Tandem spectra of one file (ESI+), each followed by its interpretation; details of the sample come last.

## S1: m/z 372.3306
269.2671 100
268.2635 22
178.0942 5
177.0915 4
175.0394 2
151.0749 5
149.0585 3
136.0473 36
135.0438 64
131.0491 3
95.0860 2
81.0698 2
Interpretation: Ion formula C21H43N2O3+; adduct and structure open. What was isolated is the M+1 isotope of that ion. Eluted at 10.5 min.

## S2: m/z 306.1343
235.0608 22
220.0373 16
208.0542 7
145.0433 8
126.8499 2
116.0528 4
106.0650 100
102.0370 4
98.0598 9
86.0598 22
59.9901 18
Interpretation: Ion C16H20NO5+, likely [M+H]+ of C16H19NO5; structure open. This scan alone may not settle the call. Eluted at 10.6 min.
Possible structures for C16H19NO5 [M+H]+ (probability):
- COc1c(C=CC(=O)N2CCCC2)cc2c(c1OC)OCO2: 28%
- COc1cc(C=CC(=O)N2CCCC2)c(OC)c2c1OCO2: 9%
- COc1c(C(=O)C=CN(C)C)c(OC)c2ccoc2c1OC: 8%
- something else: 55%
Assigned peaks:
- m/z 235.0608 C12H11O5+ loss of C4H9N
- m/z 220.0373 C11H8O5+•
- m/z 106.0650 C7H8N+
- m/z 98.0598 C5H8NO+
- m/z 86.0598 C4H8NO+

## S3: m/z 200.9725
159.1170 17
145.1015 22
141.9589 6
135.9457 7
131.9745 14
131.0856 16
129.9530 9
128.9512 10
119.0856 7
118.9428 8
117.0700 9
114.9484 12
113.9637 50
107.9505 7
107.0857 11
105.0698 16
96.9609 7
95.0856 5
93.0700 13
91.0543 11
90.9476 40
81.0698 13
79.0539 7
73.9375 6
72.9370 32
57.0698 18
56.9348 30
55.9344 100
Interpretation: Reads as iron adduct ion (FeC5H7NO4+). Eluted at 10.6 min.

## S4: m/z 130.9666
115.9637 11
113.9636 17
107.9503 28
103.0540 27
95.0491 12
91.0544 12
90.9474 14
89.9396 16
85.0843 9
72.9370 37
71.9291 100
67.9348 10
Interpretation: Reads as inorganic or metal-containing ion. Eluted at 10.7 min.

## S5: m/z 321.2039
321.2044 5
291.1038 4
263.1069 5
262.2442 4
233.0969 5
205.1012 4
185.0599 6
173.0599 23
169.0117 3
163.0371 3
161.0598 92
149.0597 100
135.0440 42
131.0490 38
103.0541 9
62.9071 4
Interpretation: Fragments with one fitting formula: 103.0541 C8H7+. Candidate ion formulas, none certain: C17H30NaO4+ 0.11. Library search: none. Eluted at 10.7 min.

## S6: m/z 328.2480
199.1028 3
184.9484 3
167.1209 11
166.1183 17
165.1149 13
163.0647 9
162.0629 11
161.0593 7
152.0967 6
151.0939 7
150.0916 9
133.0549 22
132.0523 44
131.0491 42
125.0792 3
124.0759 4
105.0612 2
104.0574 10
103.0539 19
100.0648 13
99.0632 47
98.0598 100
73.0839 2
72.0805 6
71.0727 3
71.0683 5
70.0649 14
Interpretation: Best ion formula, uncertain: C18H34NO4+. Eluted at 10.7 min.
Assigned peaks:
- m/z 165.1149 C10H15NO+•
- m/z 161.0593 C10H9O2+
- m/z 150.0916 C9H12NO+
- m/z 131.0491 C9H7O+
- m/z 103.0539 C8H7+
- m/z 98.0598 C5H8NO+
- m/z 72.0805 C4H10N+
- m/z 70.0649 C4H8N+

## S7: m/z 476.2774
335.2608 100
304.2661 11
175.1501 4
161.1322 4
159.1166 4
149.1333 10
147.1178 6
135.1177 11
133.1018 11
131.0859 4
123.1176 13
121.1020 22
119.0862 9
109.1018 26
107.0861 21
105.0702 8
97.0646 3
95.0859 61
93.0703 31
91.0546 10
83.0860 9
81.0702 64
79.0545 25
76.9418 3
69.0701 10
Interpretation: Ion formula C23H43NO7P+; adduct and structure open. Class: Glycerophospholipids. Eluted at 10.7 min.
Assigned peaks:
- m/z 161.1322 C12H17+
- m/z 159.1166 C12H15+
- m/z 149.1333 C11H17+
- m/z 135.1177 C10H15+
- m/z 133.1018 C10H13+
- m/z 131.0859 C10H11+
- m/z 123.1176 C9H15+
- m/z 121.1020 C9H13+
- m/z 119.0862 C9H11+
- m/z 109.1018 C8H13+
- m/z 107.0861 C8H11+
- m/z 105.0702 C8H9+
- m/z 95.0859 C7H11+
- m/z 93.0703 C7H9+
- m/z 91.0546 C7H7+
- m/z 83.0860 C6H11+
- m/z 81.0702 C6H9+
- m/z 79.0545 C6H7+
- m/z 69.0701 C5H9+

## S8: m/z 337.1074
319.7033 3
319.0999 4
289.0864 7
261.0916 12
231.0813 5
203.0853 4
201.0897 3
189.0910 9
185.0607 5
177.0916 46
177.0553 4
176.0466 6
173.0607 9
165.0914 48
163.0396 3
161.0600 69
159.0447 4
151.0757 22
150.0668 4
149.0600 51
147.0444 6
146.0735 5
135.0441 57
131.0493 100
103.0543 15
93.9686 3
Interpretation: [M+H-H2O]+ of C20H18O6; a weak lead is Hinokinin, O=C1OCC(Cc2ccc3c(c2)OCO3)C1Cc1ccc2c(c1)OCO2 or something close to it. Class: Furanoid lignans. Eluted at 10.7 min.
Possible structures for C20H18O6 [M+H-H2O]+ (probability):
- Hinokinin, O=C1OCC(Cc2ccc3c(c2)OCO3)C1Cc1ccc2c(c1)OCO2: 40%
- Sesamin, c1cc2c(cc1C1OCC3C(c4ccc5c(c4)OCO5)OCC13)OCO2: 6%
- something else: 54%
Assigned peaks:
- m/z 289.0864 C19H13O3+ loss of CH4O2
- m/z 261.0916 C18H13O2+ loss of C2H4O3
- m/z 189.0910 C12H13O2+
- m/z 161.0600 C10H9O2+
- m/z 151.0757 C9H11O2+
- m/z 149.0600 C9H9O2+
- m/z 147.0444 C9H7O2+
- m/z 135.0441 C8H7O2+
- m/z 131.0493 C9H7O+
- m/z 103.0543 C8H7+

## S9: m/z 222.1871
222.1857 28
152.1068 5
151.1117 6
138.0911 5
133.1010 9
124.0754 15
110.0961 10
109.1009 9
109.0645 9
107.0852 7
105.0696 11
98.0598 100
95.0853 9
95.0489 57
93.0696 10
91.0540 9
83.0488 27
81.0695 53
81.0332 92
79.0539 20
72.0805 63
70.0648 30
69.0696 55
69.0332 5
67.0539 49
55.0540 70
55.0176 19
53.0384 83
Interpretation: Fragments with one fitting formula: 151.1117 C10H15O+. Formula: undetermined. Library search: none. Eluted at 10.9 min.

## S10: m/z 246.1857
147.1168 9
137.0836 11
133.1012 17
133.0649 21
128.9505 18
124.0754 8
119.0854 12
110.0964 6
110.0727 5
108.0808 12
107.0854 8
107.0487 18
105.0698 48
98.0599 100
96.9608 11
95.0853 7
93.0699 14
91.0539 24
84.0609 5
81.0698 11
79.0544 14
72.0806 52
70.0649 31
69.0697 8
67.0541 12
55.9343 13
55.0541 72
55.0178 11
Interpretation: Tentatively the lipid FA 12:4 amide of pyrrolidine (C16H23NO, [M+H]+). Eluted at 11.0 min.
Assigned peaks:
- m/z 147.1168 C11H15+ loss of C5H9NO
- m/z 137.0836 C8H11NO+•
- m/z 133.1012 C10H13+
- m/z 133.0649 C9H9O+
- m/z 124.0754 C7H10NO+
- m/z 119.0854 C9H11+
- m/z 110.0964 C7H12N+
- m/z 108.0808 C7H10N+
- m/z 107.0854 C8H11+
- m/z 107.0487 C7H7O+
- m/z 105.0698 C8H9+
- m/z 98.0599 C5H8NO+
- m/z 95.0853 C7H11+
- m/z 93.0699 C7H9+
- m/z 91.0539 C7H7+
- m/z 81.0698 C6H9+
- m/z 79.0544 C6H7+
- m/z 72.0806 C4H10N+
- m/z 70.0649 C4H8N+
- m/z 69.0697 C5H9+
- m/z 67.0541 C5H7+
- m/z 55.0541 C4H7+
- m/z 55.0178 C3H3O+

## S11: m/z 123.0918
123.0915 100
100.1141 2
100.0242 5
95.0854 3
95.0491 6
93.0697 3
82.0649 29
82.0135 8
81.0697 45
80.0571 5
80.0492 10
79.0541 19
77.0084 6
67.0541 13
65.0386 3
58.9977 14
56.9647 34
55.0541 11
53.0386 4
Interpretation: Fragments with one fitting formula: 95.0854 C7H11+, 93.0697 C7H9+, 82.0649 C5H8N+, 81.0697 C6H9+, 80.0492 C5H6N+, 79.0541 C6H7+, 67.0541 C5H7+, 65.0386 C5H5+, 55.0541 C4H7+, 53.0386 C4H5+. Formula: undetermined. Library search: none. Eluted at 11.0 min.

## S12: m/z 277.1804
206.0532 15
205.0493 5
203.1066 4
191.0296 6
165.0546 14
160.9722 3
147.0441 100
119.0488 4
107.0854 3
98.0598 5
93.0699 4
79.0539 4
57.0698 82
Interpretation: Tentatively 3,5-Di-tert-butyl-4-hydroxycinnamic acid, (E)-, CC(C)(C)c1cc(C=CC(=O)O)cc(C(C)(C)C)c1O (C17H24O3, [M+H]+). Eluted at 11.0 min.
Possible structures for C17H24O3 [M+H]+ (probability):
- 3,5-Di-tert-butyl-4-hydroxycinnamic acid, (E)-, CC(C)(C)c1cc(C=CC(=O)O)cc(C(C)(C)C)c1O: 67%
- something else: 33%
Assigned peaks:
- m/z 203.1066 C13H15O2+ loss of C4H10O
- m/z 165.0546 C9H9O3+
- m/z 147.0441 C9H7O2+
- m/z 93.0699 C7H9+
- m/z 57.0698 C4H9+

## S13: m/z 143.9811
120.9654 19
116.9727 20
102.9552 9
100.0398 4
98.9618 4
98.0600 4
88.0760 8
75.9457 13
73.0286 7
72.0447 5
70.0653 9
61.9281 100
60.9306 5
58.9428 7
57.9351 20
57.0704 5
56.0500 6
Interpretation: Reads as inorganic or metal-containing ion. Eluted at 11.1 min.

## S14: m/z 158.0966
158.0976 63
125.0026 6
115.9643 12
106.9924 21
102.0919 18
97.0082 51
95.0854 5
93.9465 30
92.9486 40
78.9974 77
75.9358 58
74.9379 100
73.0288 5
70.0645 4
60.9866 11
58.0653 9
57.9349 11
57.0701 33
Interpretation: Best ion formula, uncertain: C11H12N+. Another ion of the same compound would help confirm this. Much of the strong signal is not assigned to this ion. Eluted at 11.1 min.

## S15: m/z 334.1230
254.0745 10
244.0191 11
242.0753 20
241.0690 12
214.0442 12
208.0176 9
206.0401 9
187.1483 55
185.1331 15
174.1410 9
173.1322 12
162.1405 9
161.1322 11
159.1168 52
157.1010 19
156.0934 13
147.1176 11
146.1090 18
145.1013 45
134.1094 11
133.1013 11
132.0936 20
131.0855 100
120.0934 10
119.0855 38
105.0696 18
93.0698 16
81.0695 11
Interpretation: Fragments with one fitting formula: 173.1322 C13H17+, 161.1322 C12H17+, 159.1168 C12H15+, 157.1010 C12H13+, 145.1013 C11H13+, 133.1013 C10H13+, 131.0855 C10H11+, 119.0855 C9H11+, 105.0696 C8H9+, 93.0698 C7H9+, 81.0695 C6H9+. Candidate ion formulas, none certain: C16H20N3O3S+ 0.24. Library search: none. Eluted at 11.2 min.

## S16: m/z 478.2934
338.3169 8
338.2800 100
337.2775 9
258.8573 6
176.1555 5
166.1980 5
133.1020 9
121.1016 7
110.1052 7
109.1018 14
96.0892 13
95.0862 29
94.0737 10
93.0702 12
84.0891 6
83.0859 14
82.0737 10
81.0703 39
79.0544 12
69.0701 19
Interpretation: Best ion formula, uncertain: C23H45NO7P+. Eluted at 11.5 min.
Assigned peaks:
- m/z 133.1020 C10H13+
- m/z 121.1016 C9H13+
- m/z 109.1018 C8H13+
- m/z 95.0862 C7H11+
- m/z 93.0702 C7H9+
- m/z 83.0859 C6H11+
- m/z 81.0703 C6H9+
- m/z 79.0544 C6H7+
- m/z 69.0701 C5H9+

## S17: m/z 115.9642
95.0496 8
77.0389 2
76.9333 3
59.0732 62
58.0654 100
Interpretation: Formula: undetermined. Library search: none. Eluted at 11.6 min.

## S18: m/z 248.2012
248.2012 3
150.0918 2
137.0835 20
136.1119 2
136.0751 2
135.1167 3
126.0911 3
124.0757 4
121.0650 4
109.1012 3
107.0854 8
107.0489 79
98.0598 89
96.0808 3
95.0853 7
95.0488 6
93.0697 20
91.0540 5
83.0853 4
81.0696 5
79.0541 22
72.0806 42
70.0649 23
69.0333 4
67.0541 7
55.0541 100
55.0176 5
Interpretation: Ion C16H26NO+, likely [M+H]+ of C16H25NO; structure open. Eluted at 11.9 min.
Assigned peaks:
- m/z 248.2012 precursor
- m/z 137.0835 C8H11NO+•
- m/z 124.0757 C7H10NO+
- m/z 107.0854 C8H11+
- m/z 107.0489 C7H7O+
- m/z 98.0598 C5H8NO+
- m/z 95.0853 C7H11+
- m/z 95.0488 C6H7O+
- m/z 93.0697 C7H9+
- m/z 91.0540 C7H7+
- m/z 83.0853 C6H11+
- m/z 81.0696 C6H9+
- m/z 79.0541 C6H7+
- m/z 72.0806 C4H10N+
- m/z 70.0649 C4H8N+
- m/z 67.0541 C5H7+
- m/z 55.0541 C4H7+
- m/z 55.0176 C3H3O+

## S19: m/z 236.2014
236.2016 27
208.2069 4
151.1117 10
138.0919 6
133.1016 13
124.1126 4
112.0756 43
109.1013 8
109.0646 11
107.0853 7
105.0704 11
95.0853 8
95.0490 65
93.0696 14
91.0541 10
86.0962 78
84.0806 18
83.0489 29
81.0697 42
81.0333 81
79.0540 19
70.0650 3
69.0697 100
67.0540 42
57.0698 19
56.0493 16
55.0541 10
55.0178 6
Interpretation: Tentatively the lipid FA 10:2 amide of piperidine (C15H25NO, [M+H]+). Eluted at 11.9 min.
Assigned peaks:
- m/z 236.2016 precursor
- m/z 151.1117 C10H15O+ loss of C5H11N
- m/z 138.0919 C8H12NO+ loss of C7H14
- m/z 133.1016 C10H13+
- m/z 112.0756 C6H10NO+
- m/z 109.1013 C8H13+
- m/z 109.0646 C7H9O+
- m/z 107.0853 C8H11+
- m/z 105.0704 C8H9+
- m/z 95.0853 C7H11+
- m/z 95.0490 C6H7O+
- m/z 93.0696 C7H9+
- m/z 91.0541 C7H7+
- m/z 86.0962 C5H12N+
- m/z 84.0806 C5H10N+
- m/z 83.0489 C5H7O+
- m/z 81.0697 C6H9+
- m/z 81.0333 C5H5O+
- m/z 79.0540 C6H7+
- m/z 69.0697 C5H9+
- m/z 67.0540 C5H7+
- m/z 57.0698 C4H9+
- m/z 56.0493 C3H6N+
- m/z 55.0541 C4H7+
- m/z 55.0178 C3H3O+

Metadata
Species: Piper
Mass spectrometer: Orbitrap ID-X
Study design: Twenty-seven Piper species were profiled by untargeted LC-HRMS to survey their chemistry, especially alkaloids. Leaf extracts were analysed in data-dependent acquisition mode. Each run is a different species.
Preparation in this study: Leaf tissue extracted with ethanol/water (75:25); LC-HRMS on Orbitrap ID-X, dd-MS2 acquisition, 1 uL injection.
Run details: extract: ethanol/water 75:25; material: leaf; method: LC-HRMS Orbitrap ID-X, dd-MS2, 1 uL injection
Study: Piper Plants LC-HRMS Screening
